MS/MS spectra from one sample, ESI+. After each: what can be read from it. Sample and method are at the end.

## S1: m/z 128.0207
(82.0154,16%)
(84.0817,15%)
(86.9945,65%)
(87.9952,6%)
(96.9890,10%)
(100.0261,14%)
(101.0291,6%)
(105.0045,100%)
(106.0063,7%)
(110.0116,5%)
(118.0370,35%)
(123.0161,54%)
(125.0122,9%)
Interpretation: Losses from the precursor: CO to 100.0261, CH2O2 to 82.0154. No formula scored well. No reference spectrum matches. It comes off at 0.2 min.

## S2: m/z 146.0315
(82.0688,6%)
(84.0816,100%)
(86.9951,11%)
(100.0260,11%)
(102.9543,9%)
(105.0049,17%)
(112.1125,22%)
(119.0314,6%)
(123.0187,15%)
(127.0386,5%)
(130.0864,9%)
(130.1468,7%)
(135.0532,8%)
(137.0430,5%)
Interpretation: Losses from the precursor: CH2O2 to 100.0260. No formula scored well. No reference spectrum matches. It comes off at 0.2 min.

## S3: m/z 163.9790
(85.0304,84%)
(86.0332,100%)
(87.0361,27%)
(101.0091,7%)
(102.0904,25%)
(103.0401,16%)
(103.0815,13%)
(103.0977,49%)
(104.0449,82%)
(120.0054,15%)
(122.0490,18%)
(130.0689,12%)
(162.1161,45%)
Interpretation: No formula scored well. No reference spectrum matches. It comes off at 0.3 min.

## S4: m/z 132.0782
(87.0566,14%) = C3H7N2O+ (CH3NO lost)
(87.0811,7%)
(90.0565,100%) = C3H8NO2+ (CH2N2 lost)
(132.0783,69%) = precursor
Interpretation: Tentatively Creatine, CN(CC(=O)O)C(=N)N (C4H9N3O2, [M+H]+). This scan alone may not settle the call. It comes off at 0.3 min.
Possible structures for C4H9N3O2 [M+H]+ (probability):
  Creatine, CN(CC(=O)O)C(=N)N, p=64%
  other, p=36%

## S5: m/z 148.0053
(84.0459,100%) = C4H6NO+ (O2S lost)
(84.0813,21%)
(85.0352,5%)
(102.0547,5%)
(130.0514,17%)
Interpretation: Likely Homocysteic acid, NC(CCS(=O)(=O)O)C(=O)O (C4H9NO5S, [M+H-2H2O]+). It comes off at 0.3 min.
Possible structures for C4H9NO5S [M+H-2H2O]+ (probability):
  Homocysteic acid, NC(CCS(=O)(=O)O)C(=O)O, p=87%
  other, p=13%

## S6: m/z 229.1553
(96.0831,15%) = C6H10N+
(97.0855,3%)
(98.0621,6%) = C5H8NO+
(114.0571,7%) = C5H8NO2+
(114.0942,3%) = C6H12NO+
(124.0770,6%) = C7H10NO+
(142.0874,66%) = C7H12NO2+ (C4H9NO lost)
(143.0911,6%)
(170.0835,4%) = C8H12NO3+ (C3H9N lost)
(229.1559,100%) = precursor
Interpretation: Tentatively Tmap, CC(C(=O)N1CCCC1C(=O)[O-])[N+](C)(C)C (C11H21N2O3, [M]+). It comes off at 0.3 min.
Possible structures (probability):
  Tmap, CC(C(=O)N1CCCC1C(=O)[O-])[N+](C)(C)C as [M]+, p=69%
  C[N+](C)(C)CCC(=O)N1CCCC1C(=O)O as [M]+ (in silico), p=3%
  other, p=28%

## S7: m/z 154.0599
(83.0613,11%) = C4H7N2+ (H2NNaO2 lost)
(84.0106,5%) = C3H2NO2+ (CH7N2Na lost)
(85.0784,10%) = C4H9N2+ (NNaO2 lost)
(89.0012,7%)
(110.0729,25%)
(118.0353,5%)
(120.0518,4%)
(123.0139,6%)
(125.0139,8%)
(131.0228,11%)
(136.0491,100%) = C4H7N3NaO+ (H2O lost)
(137.0502,9%)
(154.0595,9%) = precursor
Interpretation: Ion formula probably C4H9N3NaO2+. It comes off at 0.3 min.
Possible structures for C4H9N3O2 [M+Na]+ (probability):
  Creatine, CN(CC(=O)O)C(=N)N, p=37%
  triazinane-4-carboxylic acid, O=C(O)C1CCNNN1, p=3%
  other, p=60%

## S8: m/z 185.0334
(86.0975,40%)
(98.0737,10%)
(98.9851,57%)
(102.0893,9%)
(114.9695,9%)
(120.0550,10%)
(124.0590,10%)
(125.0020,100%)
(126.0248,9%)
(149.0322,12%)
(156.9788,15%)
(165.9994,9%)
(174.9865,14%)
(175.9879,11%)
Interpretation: No formula scored well. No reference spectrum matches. It comes off at 0.4 min.

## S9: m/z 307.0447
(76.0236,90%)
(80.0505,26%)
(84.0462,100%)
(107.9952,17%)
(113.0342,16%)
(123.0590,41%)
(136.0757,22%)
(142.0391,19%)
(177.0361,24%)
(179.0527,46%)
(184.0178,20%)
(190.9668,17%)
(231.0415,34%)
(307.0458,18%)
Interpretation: Fragments with one fitting formula: 113.0342 C4H5N2O2+, 84.0462 C4H6NO+. No formula scored well. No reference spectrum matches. It comes off at 0.4 min.

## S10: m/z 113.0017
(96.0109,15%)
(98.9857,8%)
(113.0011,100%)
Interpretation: Ion formula probably CH6O4P+. It comes off at 0.4 min.

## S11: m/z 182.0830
(79.0571,7%)
(91.0555,100%) = C7H7+ benzyl/tropylium
(95.0497,22%) = C6H7O+ (C3H5NO2 lost)
(96.0523,8%)
(105.0460,8%)
(118.0421,6%)
(119.0502,48%) = C8H7O+ (CH5NO2 lost)
(120.0523,7%)
(123.0477,47%)
(124.0517,6%)
(131.9739,8%)
(136.0780,38%) = C8H10NO+ tyrosine immonium
(137.0781,7%)
(147.0466,7%) = C9H7O2+ (H2O + NH3 lost)
Interpretation: Likely Tyrosine, NC(Cc1ccc(O)cc1)C(=O)O (C9H11NO3, [M+H]+). Class: Carboxylic acids and derivatives. It comes off at 0.5 min.
Possible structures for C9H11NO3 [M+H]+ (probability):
  Tyrosine, NC(Cc1ccc(O)cc1)C(=O)O, p=86%
  other, p=14%

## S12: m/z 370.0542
(84.0465,55%) = C4H6NO+
(86.0968,24%) = C5H12N+
(96.0468,28%) = C5H6NO+
(119.0133,33%)
(130.0557,32%)
(131.0486,19%)
(136.0664,23%)
(136.9353,31%)
(137.0464,100%)
(138.0515,67%)
(202.0158,24%)
(231.0477,51%)
(313.0898,22%)
(370.0506,26%)
Interpretation: Composition C10H14N5NaO7P+; not identified further. Another ion of the same compound would help confirm this. It comes off at 0.5 min.

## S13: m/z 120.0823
(77.0450,7%)
(80.0499,20%) = C5H6N+ (C3H4 lost)
(91.0543,9%) = C7H7+ (CH3N lost)
(93.0710,27%) = C7H9+ (HCN lost)
(95.0484,7%)
(102.0498,9%)
(103.0555,100%) = C8H7+ (NH3 lost)
(105.0466,26%)
(120.0832,90%) = precursor
Interpretation: Ion formula probably C8H10N+. This scan alone may not settle the call. It comes off at 0.5 min.

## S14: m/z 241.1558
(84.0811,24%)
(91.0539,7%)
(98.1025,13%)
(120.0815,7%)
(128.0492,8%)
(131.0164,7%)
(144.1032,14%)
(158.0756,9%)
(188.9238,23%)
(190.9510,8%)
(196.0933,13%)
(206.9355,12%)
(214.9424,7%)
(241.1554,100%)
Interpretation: Ion formula probably C12H21N2O3+. This scan alone may not settle the call. It comes off at 0.6 min.

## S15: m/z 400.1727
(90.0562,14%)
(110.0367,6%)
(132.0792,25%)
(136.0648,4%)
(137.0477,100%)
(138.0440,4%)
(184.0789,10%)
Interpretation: Fragments with one fitting formula: 90.0562 C3H8NO2+. Candidate ion formulas, none certain: C17H26N3O8+ 0.12. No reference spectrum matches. It comes off at 0.7 min.

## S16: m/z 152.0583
(86.9945,11%)
(92.0177,13%)
(100.0288,10%)
(105.0050,21%)
(107.0026,9%)
(109.0648,7%)
(110.0363,62%) = C4H4N3O+ (CH2N2 lost)
(110.9195,14%)
(111.0390,7%)
(128.0456,6%)
(134.0456,6%) = C5H4N5+ (H2O lost)
(134.0560,9%)
(135.0315,69%) = C5H3N4O+ (NH3 lost)
(152.0600,100%) = precursor
Interpretation: Composition C5H6N5O+; not identified further. Class: Imidazopyrimidines. This scan alone may not settle the call. It comes off at 0.7 min.

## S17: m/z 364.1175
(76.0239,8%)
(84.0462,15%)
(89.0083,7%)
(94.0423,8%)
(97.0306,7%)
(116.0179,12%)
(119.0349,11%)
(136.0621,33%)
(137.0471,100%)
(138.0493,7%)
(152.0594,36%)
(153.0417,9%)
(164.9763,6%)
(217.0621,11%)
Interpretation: Fragments with one fitting formula: 84.0462 C4H6NO+. Candidate ion formulas, none certain: C13H22N3O7S+ 0.09. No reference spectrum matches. It comes off at 0.7 min.

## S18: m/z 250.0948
(119.0359,12%) = C5H3N4+
(120.0835,6%) = C8H10N+
(136.0625,100%) = C5H6N5+
(137.0548,6%)
(250.0963,10%) = precursor
Interpretation: C10H12N5O3+; most likely C10H11N5O3 as [M+H]+. No structure assigned. It comes off at 0.7 min.
Possible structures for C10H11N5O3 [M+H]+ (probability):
  Nc1ncnc2c1ncn2C1OC(CO)C=C1O, p=10%
  Nc1ncnc2c1ncn2C1C=C(O)C(CO)O1 (in silico), p=6%
  Nc1ncnc2c1ncn2C1OC(CO)C2OC21, p=3%
  other, p=81%

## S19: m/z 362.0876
(84.0456,13%) = C4H6NO+
(87.0278,12%)
(97.0311,15%) = C5H5O2+
(114.0383,11%)
(117.9657,9%)
(120.0842,14%)
(129.9572,14%)
(135.0764,9%)
(136.0638,83%)
(137.0454,29%)
(152.0596,100%)
(153.0523,11%)
(169.0094,9%)
(218.0790,9%)
Interpretation: C11H17N5O7P+; most likely C11H16N5O7P as [M+H]+. No structure assigned. This scan alone may not settle the call. It comes off at 0.8 min.
Possible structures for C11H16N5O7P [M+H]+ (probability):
  COP(=O)(O)OCC1OC(n2cnc3c(N)ncnc32)C(O)C1O, p=16%
  2'-O-methyladenosine 5'-monophosphate, COC1C(O)C(COP(=O)(O)O)OC1n1cnc2c(N)ncnc21, p=7%
  COC1C(COP(=O)(O)O)OC(n2cnc3c(N)ncnc32)C1O, p=5%
  other, p=72%

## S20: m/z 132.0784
(86.0086,7%)
(86.0960,26%)
(87.0546,13%) = C3H7N2O+ (CH3NO lost)
(90.0572,100%) = C3H8NO2+ (CH2N2 lost)
(90.9052,16%)
(90.9498,23%)
(95.0503,11%)
(100.9400,9%)
(103.0514,12%) = C3H7N2O2+ (CH3N lost)
(105.0466,9%)
(108.9147,6%)
(108.9583,9%)
(113.9956,7%)
(132.0776,38%) = precursor
Interpretation: Likely Creatine, CN(CC(=O)O)C(=N)N (C4H9N3O2, [M+H]+). It comes off at 0.8 min.
Possible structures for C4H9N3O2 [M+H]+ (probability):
  Creatine, CN(CC(=O)O)C(=N)N, p=81%
  2-carbamimidamidopropanoic acid, CC(NC(=N)N)C(=O)O, p=3%
  other, p=16%

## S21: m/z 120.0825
(91.0571,17%)
(93.0711,9%) = C7H9+ (HCN lost)
(95.0510,11%)
(102.0496,6%)
(103.0565,100%) = C8H7+ (NH3 lost)
(104.0588,5%)
(105.0455,20%)
(120.0832,79%) = precursor
Interpretation: Composition C8H10N+; not identified further. This scan alone may not settle the call. It comes off at 0.9 min.

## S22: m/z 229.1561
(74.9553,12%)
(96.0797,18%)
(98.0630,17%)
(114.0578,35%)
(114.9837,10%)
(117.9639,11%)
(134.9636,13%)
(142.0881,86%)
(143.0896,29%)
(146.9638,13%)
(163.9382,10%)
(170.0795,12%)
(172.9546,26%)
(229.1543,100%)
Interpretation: Composition C11H21N2O3+; not identified further. This scan alone may not settle the call. It comes off at 0.9 min.

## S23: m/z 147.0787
(77.0415,10%)
(84.0463,100%) = C4H6NO+ (CH5NO2 lost)
(92.9871,12%)
(97.9978,5%)
(101.0616,15%)
(103.0552,16%)
(108.9597,10%)
(114.9714,7%)
(118.0645,18%)
(128.9492,6%)
(129.0544,15%)
(130.0518,18%) = C5H8NO3+ (NH3 lost)
(137.1364,5%)
(147.0771,8%) = precursor
Interpretation: C5H11N2O3+; most likely C5H10N2O3 as [M+H]+. No structure assigned. This scan alone may not settle the call. It comes off at 0.9 min.
Possible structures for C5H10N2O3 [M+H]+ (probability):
  Glutamine, NC(=O)CCC(N)C(=O)O, p=18%
  other, p=82%

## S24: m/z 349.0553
(94.0411,6%)
(97.0293,16%) = C5H5O2+
(110.0372,7%)
(136.0631,32%)
(137.0471,100%)
(138.0486,6%)
Interpretation: Tentatively Inosine-5'-monophosphate, O=c1nc[nH]c2c1ncn2C1OC(COP(=O)(O)O)C(O)C1O (C10H13N4O8P, [M+H]+). Class: Purine nucleotides. It comes off at 1.0 min.
Possible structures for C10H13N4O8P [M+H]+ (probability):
  Inosine-5'-monophosphate, O=c1nc[nH]c2c1ncn2C1OC(COP(=O)(O)O)C(O)C1O, p=65%
  other, p=35%

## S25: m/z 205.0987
(85.0299,13%) = C4H5O2+
(91.0551,12%) = C7H7+
(115.0555,25%) = C9H7+ (C2H6N2O2 lost)
(118.0654,100%) = C8H8N+ (C3H5NO2 lost)
(119.0683,26%)
(130.0684,13%)
(132.0822,64%) = C9H10N+ (C2H3NO2 lost)
(142.0656,27%) = C10H8N+ (CH5NO2 lost)
(143.0722,67%)
(144.0812,68%) = C10H10N+ (CH3NO2 lost)
(146.0624,62%) = C9H8NO+ (C2H5NO lost)
(147.0638,12%)
(170.0662,17%)
(188.0742,61%) = C11H10NO2+ (NH3 lost)
Interpretation: Tentatively Tryptophan, NC(Cc1c[nH]c2ccccc12)C(=O)O (C11H12N2O2, [M+H]+). Class: Indoles and derivatives. It comes off at 1.0 min.
Possible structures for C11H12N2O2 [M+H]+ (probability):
  Tryptophan, NC(Cc1c[nH]c2ccccc12)C(=O)O, p=68%
  other, p=32%

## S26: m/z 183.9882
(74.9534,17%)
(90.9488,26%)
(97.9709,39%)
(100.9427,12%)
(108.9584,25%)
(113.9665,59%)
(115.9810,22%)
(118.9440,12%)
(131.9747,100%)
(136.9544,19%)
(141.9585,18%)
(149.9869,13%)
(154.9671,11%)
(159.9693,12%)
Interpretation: Reads as inorganic or metal-containing ion. It comes off at 1.2 min.

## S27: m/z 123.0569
(78.0359,13%) = C5H4N+ (CH3NO lost)
(80.0512,100%) = C5H6N+ (HNCO lost)
(81.0539,4%)
(96.0462,31%) = C5H6NO+ (HCN lost)
(123.0566,100%) = precursor
Interpretation: Likely Nicotinamide, NC(=O)c1cccnc1 (C6H6N2O, [M+H]+). Class: Pyridines and derivatives. This scan alone may not settle the call. It comes off at 1.5 min.
Possible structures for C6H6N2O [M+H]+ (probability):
  Nicotinamide, NC(=O)c1cccnc1, p=76%
  other, p=24%

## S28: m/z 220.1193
(85.0657,27%) = C5H9O+
(90.0566,51%) = C3H8NO2+
(95.0511,91%) = C6H7O+
(96.0812,31%) = C6H10N+
(98.0263,43%) = C4H4NO2+
(100.9927,28%)
(105.0047,19%)
(113.0664,20%)
(116.0368,31%) = C4H6NO3+
(124.0772,42%) = C7H10NO+ (C2H8O4 lost)
(136.9898,16%)
(184.0989,47%) = C9H14NO3+ (2 H2O lost)
(202.1114,58%) = C9H16NO4+ (H2O lost)
(220.1207,100%) = precursor
Interpretation: Tentatively pantothenic acid, CC(C)(CO)C(O)C(=O)NCCC(=O)O (C9H17NO5, [M+H]+). It comes off at 1.5 min.
Possible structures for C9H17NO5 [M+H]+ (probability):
  pantothenic acid, CC(C)(CO)C(O)C(=O)NCCC(=O)O, p=56%
  other, p=44%

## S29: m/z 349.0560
(97.0298,16%) = C5H5O2+
(120.0795,14%)
(130.9793,9%)
(134.0611,10%) = C8H8NO+
(136.0648,43%)
(137.0477,100%)
(164.0256,11%)
(182.0320,13%)
(189.0253,11%)
(242.1637,9%)
(260.1055,10%)
(267.0172,15%)
(294.0940,13%)
(330.8803,11%)
Interpretation: [M+H]+ of C10H13N4O8P; a weak lead is Inosine-5'-monophosphate, O=c1nc[nH]c2c1ncn2C1OC(COP(=O)(O)O)C(O)C1O or something close to it. It comes off at 1.6 min.
Possible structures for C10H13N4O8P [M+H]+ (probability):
  Inosine-5'-monophosphate, O=c1nc[nH]c2c1ncn2C1OC(COP(=O)(O)O)C(O)C1O, p=36%
  O=P(O)(O)OCC1OC(n2cnc3nc(O)ncc32)C(O)C1O, p=11%
  inosine 3'-monophosphate, O=P(O)(O)OC1C(CO)OC(n2cnc3c(O)ncnc32)C1O, p=6%
  Inosine 2'-phosphate, O=c1nc[nH]c2c1ncn2C1OC(CO)C(O)C1OP(=O)(O)O, p=4%
  other, p=43%

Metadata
Species: Mus musculus
Mass spectrometer: maXis
Study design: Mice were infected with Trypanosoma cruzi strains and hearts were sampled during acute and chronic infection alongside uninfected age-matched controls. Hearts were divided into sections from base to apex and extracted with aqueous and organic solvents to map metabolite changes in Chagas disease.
Sample metadata: material: heart tissue; health: uninfected control
Study: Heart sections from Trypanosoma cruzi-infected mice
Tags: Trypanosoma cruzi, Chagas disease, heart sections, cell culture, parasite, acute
